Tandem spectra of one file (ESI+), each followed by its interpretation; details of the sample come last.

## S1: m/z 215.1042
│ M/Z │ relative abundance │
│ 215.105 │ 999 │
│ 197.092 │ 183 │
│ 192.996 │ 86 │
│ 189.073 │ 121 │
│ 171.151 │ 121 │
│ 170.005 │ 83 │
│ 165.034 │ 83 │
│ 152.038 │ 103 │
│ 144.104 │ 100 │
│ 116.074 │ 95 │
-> Best ion formula, uncertain: C9H15N2O4+. This scan alone may not settle the call. RT 40 s.

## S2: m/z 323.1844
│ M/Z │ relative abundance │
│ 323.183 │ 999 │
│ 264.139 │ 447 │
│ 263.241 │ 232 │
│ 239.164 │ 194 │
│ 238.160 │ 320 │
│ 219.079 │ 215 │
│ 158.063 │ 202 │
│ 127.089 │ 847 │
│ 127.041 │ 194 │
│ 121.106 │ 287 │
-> No formula scored well. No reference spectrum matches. RT 73 s.

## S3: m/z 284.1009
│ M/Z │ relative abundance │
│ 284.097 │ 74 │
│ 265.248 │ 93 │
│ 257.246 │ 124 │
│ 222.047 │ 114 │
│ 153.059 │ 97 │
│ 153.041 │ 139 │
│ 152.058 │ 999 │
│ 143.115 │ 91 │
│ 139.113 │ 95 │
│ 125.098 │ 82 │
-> C10H14N5O5+; most likely C10H13N5O5 as [M+H]+. No structure assigned. This scan alone may not settle the call. RT 60 s.
Chance of each structure for C10H13N5O5 [M+H]+: 0.20 Guanosine, Nc1nc2c(ncn2C2OC(CO)C(O)C2O)c(=O)[nH]1; 0.03 Crotonoside, Nc1nc(O)nc2c1ncn2C1OC(CO)C(O)C1O; 0.77 something else
Annotated peaks: 284.097 precursor; 153.041 C5H5N4O2+; 152.058 C5H6N5O+

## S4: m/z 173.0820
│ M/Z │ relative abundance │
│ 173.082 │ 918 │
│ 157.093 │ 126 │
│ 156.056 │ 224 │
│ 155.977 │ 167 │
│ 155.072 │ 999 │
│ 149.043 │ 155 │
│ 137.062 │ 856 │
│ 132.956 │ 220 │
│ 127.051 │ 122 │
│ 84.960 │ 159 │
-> Neutral losses: H2O to 155.072, 2 H2O to 137.062. Tentative formulas, best first: C8H13O4+, score 0.81. The first would be C8H12O4 as [M+H]+. Under C8H13O4+: fragments: 155.072 C8H11O3+, 137.062 C8H9O2+. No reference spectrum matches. RT 51 s.

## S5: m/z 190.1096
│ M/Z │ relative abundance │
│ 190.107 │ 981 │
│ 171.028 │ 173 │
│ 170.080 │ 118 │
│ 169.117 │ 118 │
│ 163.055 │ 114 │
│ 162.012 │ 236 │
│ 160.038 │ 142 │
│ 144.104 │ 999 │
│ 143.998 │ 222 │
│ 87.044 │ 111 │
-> The ion is C8H16NO4+. This scan alone may not settle the call. RT 41 s.

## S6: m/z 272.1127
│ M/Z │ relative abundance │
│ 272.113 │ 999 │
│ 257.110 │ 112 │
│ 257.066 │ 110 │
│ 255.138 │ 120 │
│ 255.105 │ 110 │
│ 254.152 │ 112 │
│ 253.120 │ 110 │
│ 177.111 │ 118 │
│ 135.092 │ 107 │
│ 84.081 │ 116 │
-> Best ion formula, uncertain: C10H19NNaO6+. Another ion of the same compound would help confirm this. RT 93 s.

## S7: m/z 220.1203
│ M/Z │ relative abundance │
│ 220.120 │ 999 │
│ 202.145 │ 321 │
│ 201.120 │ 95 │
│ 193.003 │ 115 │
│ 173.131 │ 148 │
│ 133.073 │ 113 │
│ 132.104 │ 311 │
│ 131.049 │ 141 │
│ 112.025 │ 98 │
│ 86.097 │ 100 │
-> Best ion formula, uncertain: C9H18NO5+. This scan alone may not settle the call. RT 66 s.

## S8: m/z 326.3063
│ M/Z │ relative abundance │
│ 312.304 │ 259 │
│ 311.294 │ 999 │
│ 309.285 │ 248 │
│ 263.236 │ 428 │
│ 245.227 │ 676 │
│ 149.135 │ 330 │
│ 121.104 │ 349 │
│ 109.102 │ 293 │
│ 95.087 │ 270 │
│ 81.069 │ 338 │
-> The ion is C20H40NO2+. RT 41 s.

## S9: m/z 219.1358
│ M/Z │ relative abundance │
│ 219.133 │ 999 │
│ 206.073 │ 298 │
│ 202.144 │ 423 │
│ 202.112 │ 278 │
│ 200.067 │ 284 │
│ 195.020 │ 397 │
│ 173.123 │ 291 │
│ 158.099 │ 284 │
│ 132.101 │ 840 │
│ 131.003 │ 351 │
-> The ion is C9H19N2O4+. This scan alone may not settle the call. Much of the strong signal is not assigned to this ion. RT 63 s.

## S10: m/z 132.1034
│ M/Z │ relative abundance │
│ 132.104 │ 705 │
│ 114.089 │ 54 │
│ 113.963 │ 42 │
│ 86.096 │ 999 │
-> C6H14NO2+; most likely C6H13NO2 as [M+H]+. No structure assigned. This scan alone may not settle the call. RT 53 s.
Chance of each structure for C6H13NO2 [M+H]+: 0.43 Leucine, CC(C)CC(N)C(=O)O; 0.05 Isoleucine, CCC(C)C(N)C(=O)O; 0.52 something else
Annotated peaks: 132.104 precursor; 86.096 C5H12N+ (loss of CH2O2)

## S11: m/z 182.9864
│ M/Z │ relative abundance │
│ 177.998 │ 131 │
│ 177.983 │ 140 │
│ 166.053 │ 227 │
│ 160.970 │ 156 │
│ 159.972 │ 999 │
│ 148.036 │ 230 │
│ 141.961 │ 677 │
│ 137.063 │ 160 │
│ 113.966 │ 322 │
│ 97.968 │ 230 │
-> Reads as inorganic or metal-containing ion. This scan alone may not settle the call. RT 45 s.

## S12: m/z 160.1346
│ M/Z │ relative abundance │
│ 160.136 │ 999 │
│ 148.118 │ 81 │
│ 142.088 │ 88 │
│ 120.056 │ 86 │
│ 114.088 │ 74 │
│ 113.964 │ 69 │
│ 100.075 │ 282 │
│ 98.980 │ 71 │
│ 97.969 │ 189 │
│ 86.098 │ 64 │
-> No formula scored well. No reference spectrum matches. RT 34 s.

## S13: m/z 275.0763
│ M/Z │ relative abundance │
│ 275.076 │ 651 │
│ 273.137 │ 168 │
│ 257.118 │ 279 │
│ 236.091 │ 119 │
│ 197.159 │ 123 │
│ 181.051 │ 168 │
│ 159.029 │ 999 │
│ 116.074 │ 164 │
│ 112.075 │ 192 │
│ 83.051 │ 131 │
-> C10H12N4NaO4+; most likely C10H12N4O4 as [M+Na]+. No structure assigned. Another ion of the same compound would help confirm this. RT 74 s.
Annotated peaks: 275.076 precursor; 159.029 C5H4N4NaO+

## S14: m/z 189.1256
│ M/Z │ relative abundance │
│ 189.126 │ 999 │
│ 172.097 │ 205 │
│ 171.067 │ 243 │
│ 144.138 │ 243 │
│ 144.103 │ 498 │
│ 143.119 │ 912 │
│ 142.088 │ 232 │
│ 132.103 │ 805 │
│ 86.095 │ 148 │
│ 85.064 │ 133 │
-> Neutral losses: CH2O2 to 143.119. Small ions: 143.119 C7H15N2O+, 142.088 C7H12NO2+. No formula scored well. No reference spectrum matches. RT 86 s.

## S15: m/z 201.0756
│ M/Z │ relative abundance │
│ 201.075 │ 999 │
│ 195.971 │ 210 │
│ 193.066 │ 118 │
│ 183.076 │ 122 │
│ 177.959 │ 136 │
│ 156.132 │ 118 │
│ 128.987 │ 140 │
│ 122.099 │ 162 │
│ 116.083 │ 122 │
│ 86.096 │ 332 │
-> No formula scored well. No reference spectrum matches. RT 51 s.

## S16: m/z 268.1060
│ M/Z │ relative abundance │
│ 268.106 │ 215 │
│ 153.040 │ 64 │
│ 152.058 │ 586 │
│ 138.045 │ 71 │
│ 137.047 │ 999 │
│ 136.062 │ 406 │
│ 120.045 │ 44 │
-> Tentatively Adenosine, Nc1ncnc2c1ncn2C1OC(CO)C(O)C1O (C10H13N5O4, [M+H]+). Likely class: Purine nucleosides. RT 64 s.
Chance of each structure for C10H13N5O4 [M+H]+: 0.62 Adenosine, Nc1ncnc2c1ncn2C1OC(CO)C(O)C1O; 0.03 2'-Deoxyguanosine, N=c1nc(O)c2ncn(C3CC(O)C(CO)O3)c2[nH]1; 0.35 something else
Annotated peaks: 268.106 precursor; 153.040 C5H5N4O2+; 152.058 C5H6N5O+; 137.047 C5H5N4O+; 136.062 C5H6N5+; 120.045 C7H6NO+

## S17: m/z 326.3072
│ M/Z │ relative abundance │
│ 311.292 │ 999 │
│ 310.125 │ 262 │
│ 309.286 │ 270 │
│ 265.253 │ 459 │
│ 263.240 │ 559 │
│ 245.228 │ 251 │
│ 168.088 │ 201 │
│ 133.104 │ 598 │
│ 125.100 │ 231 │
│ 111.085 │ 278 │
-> Best ion formula, uncertain: C20H40NO2+. Much of the strong signal is not assigned to this ion. RT 71 s.

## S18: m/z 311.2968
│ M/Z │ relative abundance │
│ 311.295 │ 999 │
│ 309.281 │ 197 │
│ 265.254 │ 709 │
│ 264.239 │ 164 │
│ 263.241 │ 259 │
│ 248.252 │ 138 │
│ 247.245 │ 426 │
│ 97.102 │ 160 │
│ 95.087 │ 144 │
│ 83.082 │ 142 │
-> Probably FA 18:1 ethyl ester, C20H38O2, as [M+H]+. RT 60 s.
Annotated peaks: 311.295 precursor; 265.254 C18H33O+ (loss of C2H6O); 247.245 C18H31+ (loss of C2H8O2); 97.102 C7H13+; 95.087 C7H11+

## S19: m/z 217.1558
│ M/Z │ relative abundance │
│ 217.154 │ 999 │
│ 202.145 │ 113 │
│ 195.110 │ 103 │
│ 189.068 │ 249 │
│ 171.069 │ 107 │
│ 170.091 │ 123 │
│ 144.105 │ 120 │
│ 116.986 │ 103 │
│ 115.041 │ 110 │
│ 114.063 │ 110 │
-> Best ion formula, uncertain: C10H21N2O3+. This scan alone may not settle the call. RT 71 s.

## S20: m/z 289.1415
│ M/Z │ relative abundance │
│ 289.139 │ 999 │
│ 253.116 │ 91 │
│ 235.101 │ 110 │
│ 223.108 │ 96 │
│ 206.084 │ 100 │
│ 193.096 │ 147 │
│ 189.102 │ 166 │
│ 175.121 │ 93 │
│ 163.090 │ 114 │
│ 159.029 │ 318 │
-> Best ion formula, uncertain: C12H21N2O6+. This scan alone may not settle the call. RT 47 s.

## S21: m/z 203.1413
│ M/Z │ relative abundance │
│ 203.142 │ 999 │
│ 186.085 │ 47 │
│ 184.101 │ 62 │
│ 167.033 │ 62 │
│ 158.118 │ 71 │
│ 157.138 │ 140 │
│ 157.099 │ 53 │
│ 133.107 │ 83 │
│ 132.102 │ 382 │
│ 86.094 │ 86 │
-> Neutral losses: C2H6O to 157.099. No formula scored well. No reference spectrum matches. RT 91 s.

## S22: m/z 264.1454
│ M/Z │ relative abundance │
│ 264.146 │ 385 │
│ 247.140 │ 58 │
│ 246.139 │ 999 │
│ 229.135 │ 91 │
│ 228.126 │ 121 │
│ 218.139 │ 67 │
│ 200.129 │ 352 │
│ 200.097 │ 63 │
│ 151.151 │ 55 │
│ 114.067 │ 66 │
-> The ion is C11H22NO6+. This scan alone may not settle the call. Much of the strong signal is not assigned to this ion. RT 42 s.

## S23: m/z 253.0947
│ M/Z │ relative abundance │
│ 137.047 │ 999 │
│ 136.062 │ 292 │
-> Tentatively Deoxyinosine, O=c1[nH]cnc2c1ncn2C1CC(O)C(CO)O1 (C10H12N4O4, [M+H]+). Likely class: Purine nucleosides. RT 76 s.
Chance of each structure for C10H12N4O4 [M+H]+: 0.59 Deoxyinosine, O=c1[nH]cnc2c1ncn2C1CC(O)C(CO)O1; 0.41 something else
Annotated peaks: 137.047 C5H5N4O+; 136.062 C4H10NO4+

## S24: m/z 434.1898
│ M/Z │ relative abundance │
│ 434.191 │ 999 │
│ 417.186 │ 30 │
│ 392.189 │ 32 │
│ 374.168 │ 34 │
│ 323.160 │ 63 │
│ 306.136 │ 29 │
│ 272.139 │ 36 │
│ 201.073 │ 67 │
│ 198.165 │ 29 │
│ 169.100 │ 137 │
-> C17H32N5O4S2+; most likely C17H31N5O4S2 as [M+H]+. No structure assigned. This scan alone may not settle the call. RT 89 s.
Annotated peaks: 434.191 precursor; 374.168 C15H28N5O2S2+ (loss of C2H4O2); 323.160 C12H27N4O2S2+; 201.073 C13H13S+

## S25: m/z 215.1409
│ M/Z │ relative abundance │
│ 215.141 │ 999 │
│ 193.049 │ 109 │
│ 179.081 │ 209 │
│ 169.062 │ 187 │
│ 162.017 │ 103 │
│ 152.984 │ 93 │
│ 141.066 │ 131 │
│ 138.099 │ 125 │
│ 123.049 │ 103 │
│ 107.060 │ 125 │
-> Best ion formula, uncertain: C10H19N2O3+. This scan alone may not settle the call. RT 34 s.

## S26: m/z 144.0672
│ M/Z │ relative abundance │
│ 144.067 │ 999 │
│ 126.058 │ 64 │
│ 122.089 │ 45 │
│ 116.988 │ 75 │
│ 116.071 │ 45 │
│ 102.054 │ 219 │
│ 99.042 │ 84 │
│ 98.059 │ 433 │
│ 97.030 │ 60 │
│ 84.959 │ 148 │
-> Best ion formula, uncertain: C6H10NO3+. This scan alone may not settle the call. RT 38 s.
Annotated peaks: 144.067 precursor; 116.071 C5H10NO2+ (loss of CO); 102.054 C4H8NO2+ (loss of C2H2O); 98.059 C5H8NO+ (loss of CH2O2)

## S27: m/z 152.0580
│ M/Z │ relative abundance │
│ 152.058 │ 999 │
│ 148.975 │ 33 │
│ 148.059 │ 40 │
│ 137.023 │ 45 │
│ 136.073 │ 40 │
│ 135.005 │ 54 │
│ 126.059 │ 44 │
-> Best ion formula, uncertain: C5H6N5O+. This scan alone may not settle the call. RT 59 s.

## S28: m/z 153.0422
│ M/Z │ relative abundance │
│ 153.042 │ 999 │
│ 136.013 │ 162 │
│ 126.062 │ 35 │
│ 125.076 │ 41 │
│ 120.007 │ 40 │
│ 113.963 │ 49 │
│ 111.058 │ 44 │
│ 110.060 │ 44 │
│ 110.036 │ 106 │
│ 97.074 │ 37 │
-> The ion is C5H5N4O2+. RT 93 s.

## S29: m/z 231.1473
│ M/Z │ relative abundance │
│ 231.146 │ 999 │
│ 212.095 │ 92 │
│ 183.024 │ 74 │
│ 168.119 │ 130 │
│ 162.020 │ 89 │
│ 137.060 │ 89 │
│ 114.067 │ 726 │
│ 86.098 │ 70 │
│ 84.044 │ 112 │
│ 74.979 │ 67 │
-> Best ion formula, uncertain: C9H19N4O3+. This scan alone may not settle the call. RT 89 s.
Annotated peaks: 231.146 precursor; 114.067 C4H8N3O+; 86.098 C5H12N+

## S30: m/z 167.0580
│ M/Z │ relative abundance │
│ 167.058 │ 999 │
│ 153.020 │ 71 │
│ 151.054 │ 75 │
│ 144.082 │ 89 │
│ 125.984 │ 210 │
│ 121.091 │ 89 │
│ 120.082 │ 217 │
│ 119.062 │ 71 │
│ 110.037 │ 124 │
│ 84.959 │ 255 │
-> Best ion formula, uncertain: C6H7N4O2+. This spectrum alone may not be enough to confirm it. RT 90 s.

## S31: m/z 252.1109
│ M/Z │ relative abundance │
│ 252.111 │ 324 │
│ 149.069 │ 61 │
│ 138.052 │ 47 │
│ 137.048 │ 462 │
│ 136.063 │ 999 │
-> Tentatively Deoxyadenosine, Nc1ncnc2c1ncn2C1CC(O)C(CO)O1 (C10H13N5O3, [M+H]+). RT 51 s.
Chance of each structure for C10H13N5O3 [M+H]+: 0.52 Deoxyadenosine, Nc1ncnc2c1ncn2C1CC(O)C(CO)O1; 0.10 cordycepin, Nc1ncnc2c1ncn2C1OC(CO)CC1O; 0.07 5'-deoxyadenosine, CC1OC(n2cnc3c(N)ncnc32)C(O)C1O; 0.31 something else

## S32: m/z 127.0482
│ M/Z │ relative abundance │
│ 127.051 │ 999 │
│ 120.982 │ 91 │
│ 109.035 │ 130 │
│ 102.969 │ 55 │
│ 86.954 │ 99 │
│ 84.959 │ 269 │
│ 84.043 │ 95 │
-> Best ion formula, uncertain: C5H7N2O2+. RT 73 s.

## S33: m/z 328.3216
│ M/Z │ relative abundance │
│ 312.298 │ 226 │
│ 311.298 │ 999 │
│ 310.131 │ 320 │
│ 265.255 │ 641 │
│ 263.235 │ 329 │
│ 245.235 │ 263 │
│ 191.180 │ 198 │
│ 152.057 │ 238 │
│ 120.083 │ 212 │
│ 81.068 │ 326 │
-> The ion is C20H42NO2+. Much of the strong signal is not assigned to this ion. RT 77 s.

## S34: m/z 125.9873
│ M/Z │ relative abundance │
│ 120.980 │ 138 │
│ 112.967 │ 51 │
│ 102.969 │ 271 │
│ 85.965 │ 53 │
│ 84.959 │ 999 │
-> Reads as inorganic or metal-containing ion. RT 62 s.

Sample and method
Species: Mus musculus
Acquired on: maXis
Preparation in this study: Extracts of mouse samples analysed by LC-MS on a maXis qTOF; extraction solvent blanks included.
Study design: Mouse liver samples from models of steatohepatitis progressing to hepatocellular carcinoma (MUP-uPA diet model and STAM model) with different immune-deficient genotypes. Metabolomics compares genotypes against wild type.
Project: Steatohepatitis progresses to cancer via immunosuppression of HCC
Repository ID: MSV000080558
